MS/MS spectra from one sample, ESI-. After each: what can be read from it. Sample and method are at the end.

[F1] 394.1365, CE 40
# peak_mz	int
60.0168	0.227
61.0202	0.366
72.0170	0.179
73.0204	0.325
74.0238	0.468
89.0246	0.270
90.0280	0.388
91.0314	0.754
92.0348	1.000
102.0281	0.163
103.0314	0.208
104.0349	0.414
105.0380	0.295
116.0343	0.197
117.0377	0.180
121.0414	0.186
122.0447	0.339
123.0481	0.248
No formula scored well. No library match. Elutes at 1.1 min.

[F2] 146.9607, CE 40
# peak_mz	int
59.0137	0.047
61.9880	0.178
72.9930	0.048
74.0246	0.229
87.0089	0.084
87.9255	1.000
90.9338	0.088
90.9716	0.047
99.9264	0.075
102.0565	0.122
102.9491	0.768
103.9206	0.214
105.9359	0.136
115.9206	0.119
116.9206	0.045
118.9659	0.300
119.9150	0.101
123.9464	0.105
Reads as inorganic or metal-containing ion. The spectrum may be mixed. Elutes at 1.1 min.

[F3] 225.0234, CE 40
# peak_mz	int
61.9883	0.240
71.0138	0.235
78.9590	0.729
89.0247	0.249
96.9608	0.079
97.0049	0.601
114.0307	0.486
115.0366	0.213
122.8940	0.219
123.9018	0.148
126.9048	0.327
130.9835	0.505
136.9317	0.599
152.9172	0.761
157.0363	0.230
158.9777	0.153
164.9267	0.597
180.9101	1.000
No formula scored well. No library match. Elutes at 1.0 min.

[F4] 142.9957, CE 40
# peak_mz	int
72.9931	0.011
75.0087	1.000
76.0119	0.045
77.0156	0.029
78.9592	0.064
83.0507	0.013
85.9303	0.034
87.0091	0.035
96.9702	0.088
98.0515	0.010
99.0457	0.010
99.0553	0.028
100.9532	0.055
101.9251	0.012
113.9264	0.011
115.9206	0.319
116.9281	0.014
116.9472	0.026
Best ion formula, uncertain: C3H4NaO5-. This ion alone may not settle the call. Elutes at 1.1 min.
Peaks: 75.0087 C2H3O3- loss of CHNaO2

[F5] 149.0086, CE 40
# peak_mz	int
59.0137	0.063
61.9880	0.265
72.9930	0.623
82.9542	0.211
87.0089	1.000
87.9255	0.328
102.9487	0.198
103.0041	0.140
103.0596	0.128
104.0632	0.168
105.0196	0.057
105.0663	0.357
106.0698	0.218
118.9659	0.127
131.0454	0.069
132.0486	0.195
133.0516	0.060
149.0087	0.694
The ion is C4H5O6-. Elutes at 1.0 min.

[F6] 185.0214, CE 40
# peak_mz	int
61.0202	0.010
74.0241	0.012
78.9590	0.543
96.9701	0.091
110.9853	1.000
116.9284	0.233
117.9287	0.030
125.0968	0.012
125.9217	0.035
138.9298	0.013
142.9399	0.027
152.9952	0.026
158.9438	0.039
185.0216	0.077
No formula scored well. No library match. Elutes at 1.0 min.

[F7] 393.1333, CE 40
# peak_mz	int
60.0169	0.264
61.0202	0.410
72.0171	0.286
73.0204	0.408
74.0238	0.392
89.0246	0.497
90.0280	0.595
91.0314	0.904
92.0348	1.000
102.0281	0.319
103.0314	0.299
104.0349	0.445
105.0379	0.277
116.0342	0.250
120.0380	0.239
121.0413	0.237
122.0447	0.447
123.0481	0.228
No formula scored well. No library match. Elutes at 1.1 min.

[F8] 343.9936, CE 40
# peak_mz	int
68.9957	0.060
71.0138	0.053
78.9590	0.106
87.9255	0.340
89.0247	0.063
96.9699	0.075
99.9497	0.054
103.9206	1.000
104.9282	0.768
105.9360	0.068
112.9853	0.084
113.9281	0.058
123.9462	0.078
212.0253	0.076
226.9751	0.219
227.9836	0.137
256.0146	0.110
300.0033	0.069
Reads as inorganic or metal-containing ion. Elutes at 1.1 min.

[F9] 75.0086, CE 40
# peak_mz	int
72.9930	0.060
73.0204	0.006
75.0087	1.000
Best ion formula, uncertain: C2H3O3-. Elutes at 1.1 min.

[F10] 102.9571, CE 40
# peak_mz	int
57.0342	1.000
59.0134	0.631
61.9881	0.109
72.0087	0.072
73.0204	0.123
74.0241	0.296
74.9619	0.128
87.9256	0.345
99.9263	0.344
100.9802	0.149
No formula scored well. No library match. The spectrum may be mixed. Elutes at 1.0 min.

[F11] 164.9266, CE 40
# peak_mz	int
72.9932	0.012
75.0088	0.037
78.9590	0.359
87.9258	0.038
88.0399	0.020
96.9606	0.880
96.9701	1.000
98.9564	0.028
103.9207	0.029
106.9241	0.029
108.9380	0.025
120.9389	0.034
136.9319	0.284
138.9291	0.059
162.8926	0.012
Reads as inorganic or metal-containing ion. The spectrum may be mixed. Elutes at 1.0 min.

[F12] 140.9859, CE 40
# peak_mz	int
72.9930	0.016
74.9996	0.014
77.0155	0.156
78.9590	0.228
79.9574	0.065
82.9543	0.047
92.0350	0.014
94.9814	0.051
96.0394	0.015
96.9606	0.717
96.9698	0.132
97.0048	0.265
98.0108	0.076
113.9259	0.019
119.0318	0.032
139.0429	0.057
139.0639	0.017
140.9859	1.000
Best ion formula, uncertain: C2H5O5S-. Elutes at 1.0 min.

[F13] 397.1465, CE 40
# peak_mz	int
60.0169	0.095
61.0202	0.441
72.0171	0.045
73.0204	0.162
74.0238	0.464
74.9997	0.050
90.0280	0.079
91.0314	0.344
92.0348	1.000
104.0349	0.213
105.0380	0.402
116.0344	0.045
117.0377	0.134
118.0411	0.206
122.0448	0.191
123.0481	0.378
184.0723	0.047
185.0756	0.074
No formula scored well. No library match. Elutes at 1.0 min.

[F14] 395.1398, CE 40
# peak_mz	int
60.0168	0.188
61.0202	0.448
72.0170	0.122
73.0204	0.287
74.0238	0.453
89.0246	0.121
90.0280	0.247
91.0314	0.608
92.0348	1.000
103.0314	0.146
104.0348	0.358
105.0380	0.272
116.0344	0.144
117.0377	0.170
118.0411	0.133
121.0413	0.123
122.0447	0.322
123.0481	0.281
No formula scored well. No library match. Elutes at 1.1 min.

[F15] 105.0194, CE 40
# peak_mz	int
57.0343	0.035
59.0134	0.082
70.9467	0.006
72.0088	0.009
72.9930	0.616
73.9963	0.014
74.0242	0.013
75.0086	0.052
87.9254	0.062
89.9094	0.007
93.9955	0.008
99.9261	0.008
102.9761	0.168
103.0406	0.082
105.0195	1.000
Precursor loses CH4O to 72.9930, CH2O2 to 59.0134. No formula scored well. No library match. Elutes at 1.1 min.

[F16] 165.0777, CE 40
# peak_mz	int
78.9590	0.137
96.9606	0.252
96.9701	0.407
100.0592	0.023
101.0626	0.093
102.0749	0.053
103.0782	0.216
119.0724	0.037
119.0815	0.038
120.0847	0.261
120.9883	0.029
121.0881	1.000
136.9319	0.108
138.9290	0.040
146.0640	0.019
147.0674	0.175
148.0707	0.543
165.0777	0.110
Precursor loses CO2 to 121.0881. No formula scored well. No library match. The spectrum may be mixed. Elutes at 1.1 min.

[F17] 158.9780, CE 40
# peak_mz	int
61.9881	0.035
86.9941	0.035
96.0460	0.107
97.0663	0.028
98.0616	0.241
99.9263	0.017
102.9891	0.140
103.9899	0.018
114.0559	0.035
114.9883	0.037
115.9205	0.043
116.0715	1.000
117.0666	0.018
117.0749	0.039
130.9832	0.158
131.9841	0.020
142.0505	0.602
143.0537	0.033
Precursor loses CO to 130.9832. No formula scored well. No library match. Elutes at 1.1 min.

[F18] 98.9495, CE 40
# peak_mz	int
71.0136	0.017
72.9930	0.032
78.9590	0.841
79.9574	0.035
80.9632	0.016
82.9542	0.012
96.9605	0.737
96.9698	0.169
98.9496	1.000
Reads as inorganic or metal-containing ion. Elutes at 1.1 min.

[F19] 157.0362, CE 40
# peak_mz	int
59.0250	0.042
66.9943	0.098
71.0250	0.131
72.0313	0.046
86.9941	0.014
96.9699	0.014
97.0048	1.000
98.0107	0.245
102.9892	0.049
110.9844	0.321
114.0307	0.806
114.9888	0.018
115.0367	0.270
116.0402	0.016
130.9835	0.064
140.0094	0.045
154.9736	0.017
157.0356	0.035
Precursor loses HNCO to 114.0307. No formula scored well. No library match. Elutes at 1.0 min.

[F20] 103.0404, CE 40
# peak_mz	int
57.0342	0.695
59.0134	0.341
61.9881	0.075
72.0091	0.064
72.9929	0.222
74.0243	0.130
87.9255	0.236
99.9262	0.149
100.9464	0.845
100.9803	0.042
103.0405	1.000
Precursor loses CH2O2 to 57.0342. No formula scored well. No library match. The spectrum may be mixed. Elutes at 1.1 min.

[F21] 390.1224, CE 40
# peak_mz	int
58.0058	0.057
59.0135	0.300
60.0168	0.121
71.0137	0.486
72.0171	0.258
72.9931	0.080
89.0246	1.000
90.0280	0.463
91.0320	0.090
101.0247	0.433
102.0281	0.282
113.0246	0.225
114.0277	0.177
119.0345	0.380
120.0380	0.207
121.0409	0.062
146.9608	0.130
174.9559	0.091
No formula scored well. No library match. Elutes at 1.1 min.

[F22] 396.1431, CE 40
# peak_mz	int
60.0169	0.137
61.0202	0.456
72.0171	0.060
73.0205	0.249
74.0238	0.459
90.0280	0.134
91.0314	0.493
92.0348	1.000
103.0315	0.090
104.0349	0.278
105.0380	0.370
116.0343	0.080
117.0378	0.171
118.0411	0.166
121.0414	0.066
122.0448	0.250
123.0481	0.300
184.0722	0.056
No formula scored well. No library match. Elutes at 1.0 min.

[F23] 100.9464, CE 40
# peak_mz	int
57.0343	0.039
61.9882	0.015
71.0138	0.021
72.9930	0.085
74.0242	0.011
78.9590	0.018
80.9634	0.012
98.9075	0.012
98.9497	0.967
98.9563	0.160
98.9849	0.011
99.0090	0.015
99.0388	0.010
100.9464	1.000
Reads as inorganic or metal-containing ion. The spectrum may be mixed. Elutes at 1.1 min.

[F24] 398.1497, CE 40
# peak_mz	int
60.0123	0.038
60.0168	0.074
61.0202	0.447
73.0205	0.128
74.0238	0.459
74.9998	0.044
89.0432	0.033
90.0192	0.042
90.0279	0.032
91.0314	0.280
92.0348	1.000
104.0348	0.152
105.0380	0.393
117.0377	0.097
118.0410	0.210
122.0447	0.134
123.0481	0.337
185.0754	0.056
No formula scored well. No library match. Elutes at 1.0 min.

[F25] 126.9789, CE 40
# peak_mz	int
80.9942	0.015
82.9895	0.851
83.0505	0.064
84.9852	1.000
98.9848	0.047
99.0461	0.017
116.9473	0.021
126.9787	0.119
Precursor loses CO2 to 82.9895. No formula scored well. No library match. The spectrum may be mixed. Elutes at 1.1 min.

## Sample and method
Source: Caenorhabditis elegans
Method: negative mode
Fraction: 4-4.5 min
Treatment: heat shock
Sample: fractionation: fraction 4-4.5 min
Data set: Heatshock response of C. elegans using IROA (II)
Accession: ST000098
